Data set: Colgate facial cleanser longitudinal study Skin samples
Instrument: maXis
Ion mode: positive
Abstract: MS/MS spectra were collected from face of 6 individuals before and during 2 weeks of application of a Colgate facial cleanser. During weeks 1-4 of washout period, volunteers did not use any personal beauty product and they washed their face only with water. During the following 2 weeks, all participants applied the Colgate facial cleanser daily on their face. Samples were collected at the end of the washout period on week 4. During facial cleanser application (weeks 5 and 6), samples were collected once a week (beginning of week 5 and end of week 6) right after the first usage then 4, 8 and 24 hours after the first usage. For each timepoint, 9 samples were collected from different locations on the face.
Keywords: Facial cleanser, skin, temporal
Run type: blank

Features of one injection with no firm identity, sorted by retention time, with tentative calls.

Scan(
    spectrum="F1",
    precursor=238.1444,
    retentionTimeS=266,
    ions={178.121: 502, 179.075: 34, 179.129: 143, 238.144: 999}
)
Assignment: Ion formula probably C13H20NO3+. This scan alone may not settle the call.

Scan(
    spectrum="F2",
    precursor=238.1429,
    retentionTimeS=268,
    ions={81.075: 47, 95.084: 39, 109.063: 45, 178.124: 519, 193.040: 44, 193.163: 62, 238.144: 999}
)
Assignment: Ion formula probably C13H20NO3+. This scan alone may not settle the call.

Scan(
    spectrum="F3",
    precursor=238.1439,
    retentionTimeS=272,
    ions={165.092: (43, "C10H13O2+ (C3H7NO lost)"), 178.122: (497, "C11H16NO+ (C2H4O2 lost)"), 179.130: 87, 181.042: 109, 211.066: 94, 238.142: (999, "C13H20NO3+ precursor")}
)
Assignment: Ion formula probably C13H20NO3+.

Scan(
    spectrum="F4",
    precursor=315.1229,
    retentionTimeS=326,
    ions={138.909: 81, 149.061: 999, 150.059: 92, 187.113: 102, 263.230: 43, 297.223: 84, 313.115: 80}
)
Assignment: Ion formula C18H19O5+; adduct and structure open. This scan alone may not settle the call.

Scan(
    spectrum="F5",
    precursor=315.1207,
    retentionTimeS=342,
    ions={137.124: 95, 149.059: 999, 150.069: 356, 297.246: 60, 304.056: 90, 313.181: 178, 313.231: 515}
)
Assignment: Ion formula probably C18H19O5+. This scan alone may not settle the call.

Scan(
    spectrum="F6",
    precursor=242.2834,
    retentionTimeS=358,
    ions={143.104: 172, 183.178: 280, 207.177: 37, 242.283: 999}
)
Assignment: Ion formula C16H36N+; adduct and structure open.

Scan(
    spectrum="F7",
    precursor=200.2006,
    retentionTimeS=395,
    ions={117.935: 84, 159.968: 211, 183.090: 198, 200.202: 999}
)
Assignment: Ion formula C12H26NO+; adduct and structure open.

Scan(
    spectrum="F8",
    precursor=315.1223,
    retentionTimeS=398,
    ions={149.059: (999, "C9H9O2+"), 150.064: 136, 157.046: 96, 159.120: 44, 191.961: 79, 259.250: 156, 276.192: 110, 299.261: 59, 313.240: 97}
)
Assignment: Likely formula C18H18O5 ([M+H]+, ion C18H19O5+).
Candidates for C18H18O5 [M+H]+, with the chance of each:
- 0.13 Diethylene glycol dibenzoate, O=C(OCCOCCOC(=O)c1ccccc1)c1ccccc1
- 0.87 other

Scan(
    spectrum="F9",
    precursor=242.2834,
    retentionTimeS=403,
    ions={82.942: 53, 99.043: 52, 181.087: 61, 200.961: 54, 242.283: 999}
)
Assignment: Ion formula C16H36N+; adduct and structure open.

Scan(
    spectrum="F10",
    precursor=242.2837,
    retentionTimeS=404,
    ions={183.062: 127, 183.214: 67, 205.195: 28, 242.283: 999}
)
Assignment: Ion formula C16H36N+; adduct and structure open.

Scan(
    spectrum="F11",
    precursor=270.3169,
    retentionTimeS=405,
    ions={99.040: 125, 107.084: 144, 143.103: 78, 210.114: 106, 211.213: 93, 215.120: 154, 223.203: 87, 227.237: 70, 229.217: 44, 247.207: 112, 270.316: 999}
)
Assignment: Ion formula probably C18H40N+. This scan alone may not settle the call.

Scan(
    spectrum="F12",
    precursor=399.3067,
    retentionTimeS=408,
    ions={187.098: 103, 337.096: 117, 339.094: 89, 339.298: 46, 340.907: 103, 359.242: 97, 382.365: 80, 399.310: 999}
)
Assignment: Ion formula C21H44NaO5+; adduct and structure open. This ion alone may not settle the call.

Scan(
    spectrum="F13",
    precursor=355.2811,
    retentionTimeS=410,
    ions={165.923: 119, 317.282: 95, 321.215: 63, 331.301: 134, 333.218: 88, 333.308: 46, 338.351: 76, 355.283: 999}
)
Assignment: Ion formula probably C21H39O4+. This scan alone may not settle the call.

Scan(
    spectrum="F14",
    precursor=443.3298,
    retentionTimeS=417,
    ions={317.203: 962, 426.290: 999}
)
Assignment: Ion formula probably C23H48NaO6+. This ion alone may not settle the call.

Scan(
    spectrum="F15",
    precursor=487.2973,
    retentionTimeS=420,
    ions={161.033: 52, 262.961: 49, 263.043: 407, 264.051: 139, 289.069: 50, 295.150: 42, 319.109: (299, "C17H20O4P+"), 320.113: 126, 375.170: (999, "C21H28O4P+"), 376.172: 106, 393.176: 90, 394.181: 43, 425.998: 52, 431.233: (631, "C25H36O4P+ (C4H8 lost)"), 432.233: 160, 433.224: 56, 449.231: 44, 487.296: (734, "C29H44O4P+ precursor")}
)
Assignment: Ion formula probably C29H44O4P+. This scan alone may not settle the call.
Candidates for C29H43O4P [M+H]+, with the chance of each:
- 0.30 CC(C)(C)c1cc2c(c(C(C)(C)C)c1)OP(=O)(O)Oc1c(cc(C(C)(C)C)cc1C(C)(C)C)C2
- 0.03 C=CC(C)(C)c1ccc(OP(=O)(O)Oc2ccc(C(C)(C)C)cc2C(C)(C)C)c(C(C)(C)C)c1
- 0.67 other

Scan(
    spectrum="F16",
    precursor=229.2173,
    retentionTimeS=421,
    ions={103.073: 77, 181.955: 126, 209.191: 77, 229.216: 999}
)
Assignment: Ion formula probably C14H29O2+. This scan alone may not settle the call.
